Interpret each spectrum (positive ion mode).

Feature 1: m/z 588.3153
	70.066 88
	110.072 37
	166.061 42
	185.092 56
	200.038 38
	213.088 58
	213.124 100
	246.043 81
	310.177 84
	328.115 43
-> By mass alone: 110.072 C5H8N3+, 70.066 C4H8N+. Eluted at 8.9 min.

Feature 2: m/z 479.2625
	60.057 8
	70.066 18 <C4H8N+>
	72.082 5 <C4H10N+>
	84.082 7 <C5H10N+>
	86.097 6 <C5H12N+>
	110.072 5 <C5H8N3+>
	116.071 14 <C5H10NO2+>
	158.093 5 <C6H12N3O2+>
	175.119 100 <C6H15N4O2+>
-> Ion formula probably C22H35N6O6+. Another ion of the same compound would help confirm this. Eluted at 8.9 min.

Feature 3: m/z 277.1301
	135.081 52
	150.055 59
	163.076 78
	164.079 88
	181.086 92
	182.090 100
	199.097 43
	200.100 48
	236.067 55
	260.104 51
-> Ion formula probably C12H22NO4S+. What was isolated is the M+1 isotope of that ion. Eluted at 8.9 min.

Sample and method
Source: Mus musculus
Instrument: Q-Exactive
Study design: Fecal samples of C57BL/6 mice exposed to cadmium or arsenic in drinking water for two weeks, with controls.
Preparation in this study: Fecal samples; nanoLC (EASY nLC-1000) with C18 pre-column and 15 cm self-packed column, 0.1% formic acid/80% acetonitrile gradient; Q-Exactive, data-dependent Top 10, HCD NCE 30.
Strain: C57BL/6
Time: 2 weeks exposure
Medium: drinking water
Method: nanoLC Q-Exactive positive DDA
Material: feces
Title: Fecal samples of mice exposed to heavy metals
